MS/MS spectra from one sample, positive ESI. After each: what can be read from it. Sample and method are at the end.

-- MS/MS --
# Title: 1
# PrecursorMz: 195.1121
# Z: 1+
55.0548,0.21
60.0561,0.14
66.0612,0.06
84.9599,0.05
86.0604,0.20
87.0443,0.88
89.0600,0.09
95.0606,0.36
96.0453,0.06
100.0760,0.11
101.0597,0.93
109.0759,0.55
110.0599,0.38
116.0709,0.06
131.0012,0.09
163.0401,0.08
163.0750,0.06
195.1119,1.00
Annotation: Likely formula C10H14N2O2 ([M+H]+, ion C10H15N2O2+). Confidence 0.74. RT 1.3 min.
Peaks:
- 195.1119 C10H15N2O2+ (precursor)
- 116.0709 C5H10NO2+ (C5H5N lost)
- 110.0599 C6H8NO+ (C4H7NO lost)
- 109.0759 C6H9N2+ (C4H6O2 lost)
- 101.0597 C5H9O2+ (C5H6N2 lost)
- 100.0760 C5H10NO+ (C5H5NO lost)
- 95.0606 C5H7N2+
- 87.0443 C4H7O2+
- 86.0604 C4H8NO+
- 55.0548 C4H7+

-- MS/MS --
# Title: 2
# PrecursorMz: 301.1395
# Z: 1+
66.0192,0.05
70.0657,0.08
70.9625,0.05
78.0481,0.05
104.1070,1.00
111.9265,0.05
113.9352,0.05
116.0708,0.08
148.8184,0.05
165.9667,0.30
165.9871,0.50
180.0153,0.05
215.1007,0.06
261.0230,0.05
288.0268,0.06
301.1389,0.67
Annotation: Ion formula probably C16H22NaO4+. This scan alone may not settle the call. Some main peaks are unassigned, so the spectrum may be mixed. RT 1.3 min.

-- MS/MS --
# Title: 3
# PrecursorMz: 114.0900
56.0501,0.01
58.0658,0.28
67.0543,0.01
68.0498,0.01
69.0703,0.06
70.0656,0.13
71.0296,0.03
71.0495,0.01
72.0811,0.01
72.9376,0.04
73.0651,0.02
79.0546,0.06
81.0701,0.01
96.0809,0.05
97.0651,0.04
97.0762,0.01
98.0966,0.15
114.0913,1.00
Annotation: Likely formula C6H11NO ([M+H]+, ion C6H12NO+). Confidence 0.88. RT 1.3 min.
Peaks:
- 114.0913 C6H12NO+ (precursor)
- 97.0651 C6H9O+ (NH3 lost)
- 96.0809 C6H10N+ (H2O lost)
- 79.0546 C6H7+ (H2O + NH3 lost)
- 73.0651 C4H9O+ (C2H3N lost)
- 70.0656 C4H8N+ (C2H4O lost)
- 69.0703 C5H9+ (CH3NO lost)
- 58.0658 C3H8N+ (C3H4O lost)

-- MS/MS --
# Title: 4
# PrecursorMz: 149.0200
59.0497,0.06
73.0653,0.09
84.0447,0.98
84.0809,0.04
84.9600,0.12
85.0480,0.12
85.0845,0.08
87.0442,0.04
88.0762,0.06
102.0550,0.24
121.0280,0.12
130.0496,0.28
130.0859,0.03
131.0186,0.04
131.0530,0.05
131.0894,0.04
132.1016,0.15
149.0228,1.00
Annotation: Not annotated. RT 1.3 min.

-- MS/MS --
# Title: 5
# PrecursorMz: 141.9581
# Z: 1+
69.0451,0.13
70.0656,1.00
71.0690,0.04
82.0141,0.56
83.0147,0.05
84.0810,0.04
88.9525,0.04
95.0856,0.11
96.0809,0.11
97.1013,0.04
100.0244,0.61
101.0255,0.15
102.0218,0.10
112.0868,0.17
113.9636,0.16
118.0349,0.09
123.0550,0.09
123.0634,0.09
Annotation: Mass differences fit CO to 113.9636. RT 1.3 min.

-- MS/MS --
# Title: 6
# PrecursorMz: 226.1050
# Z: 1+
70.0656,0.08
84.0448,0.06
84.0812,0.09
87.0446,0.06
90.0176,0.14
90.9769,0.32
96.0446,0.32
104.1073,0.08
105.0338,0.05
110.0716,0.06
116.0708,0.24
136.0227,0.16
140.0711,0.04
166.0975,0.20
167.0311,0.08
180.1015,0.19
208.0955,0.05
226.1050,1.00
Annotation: Ion formula probably C9H17NNaO4+. Another ion of the same compound would help confirm this. Confidence 0.66. RT 1.3 min.
Peaks:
- 226.1050 C9H17NNaO4+ (precursor)
- 167.0311 C6H8NaO4+ (C3H9N lost)
- 140.0711 C7H10NO2+ (C2H7NaO2 lost)
- 116.0708 C5H10NO2+
- 105.0338 C7H5O+
- 104.1073 C5H14NO+
- 96.0446 C5H6NO+
- 90.0176 C2H4NO3+
- 87.0446 C4H7O2+
- 84.0812 C5H10N+
- 84.0448 C4H6NO+
- 70.0656 C4H8N+

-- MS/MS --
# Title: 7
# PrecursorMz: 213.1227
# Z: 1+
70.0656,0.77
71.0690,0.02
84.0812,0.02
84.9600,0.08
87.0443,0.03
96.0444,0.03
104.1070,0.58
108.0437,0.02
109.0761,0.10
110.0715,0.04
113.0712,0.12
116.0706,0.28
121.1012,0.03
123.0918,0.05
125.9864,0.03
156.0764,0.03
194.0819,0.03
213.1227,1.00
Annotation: Likely formula C10H16N2O3 ([M+H]+, ion C10H17N2O3+). Class: Carboxylic acids and derivatives. This scan alone may not settle the call. Confidence 0.92. RT 1.3 min.
Peaks:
- 213.1227 C10H17N2O3+ (precursor)
- 123.0918 C7H11N2+ (C3H6O3 lost)
- 116.0706 C5H10NO2+ (C5H7NO lost)
- 113.0712 C5H9N2O+
- 109.0761 C6H9N2+
- 104.1070 C5H14NO+
- 70.0656 C4H8N+
Candidates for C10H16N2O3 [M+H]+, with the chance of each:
- Pro-Pro, O=C(O)C1CCCN1C(=O)C1CCCN1: 0.35
- none of these: 0.65

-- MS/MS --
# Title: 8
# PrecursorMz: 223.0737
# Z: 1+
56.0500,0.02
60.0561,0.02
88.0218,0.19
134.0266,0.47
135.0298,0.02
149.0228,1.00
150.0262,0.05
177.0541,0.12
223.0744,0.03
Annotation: Ion formula C7H15N2O4S+; adduct and structure open. This scan alone may not settle the call. Some main peaks are unassigned, so the spectrum may be mixed. RT 1.3 min.

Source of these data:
Organisms in the study include: Bacteria, Fungi
MS platform: Q Exactive Plus
Preparation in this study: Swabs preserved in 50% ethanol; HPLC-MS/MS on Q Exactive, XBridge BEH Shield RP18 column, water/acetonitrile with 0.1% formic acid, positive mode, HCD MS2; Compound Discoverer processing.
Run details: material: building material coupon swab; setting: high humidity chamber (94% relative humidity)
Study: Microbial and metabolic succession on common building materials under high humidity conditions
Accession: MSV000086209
